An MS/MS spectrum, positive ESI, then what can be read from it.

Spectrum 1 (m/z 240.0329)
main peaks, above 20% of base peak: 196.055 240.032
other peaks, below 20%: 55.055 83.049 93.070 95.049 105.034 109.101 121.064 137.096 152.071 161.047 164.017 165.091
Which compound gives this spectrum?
Fragments with one fitting formula: 152.071 C8H10NO2+, 95.049 C6H7O+, 93.070 C7H9+, 83.049 C5H7O+, 55.055 C4H7+. Elutes at 1.5 min.

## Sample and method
Species: Mus musculus
Mass spectrometer: Q Exactive
Sample metadata: extract: methanol-water (1:1); method: C18 reverse phase, positive ESI, Q Exactive; material: kidney; sex: female
Study: ABX 3D Mouse Plates 17-21
Tags: Antibiotics, mouse models
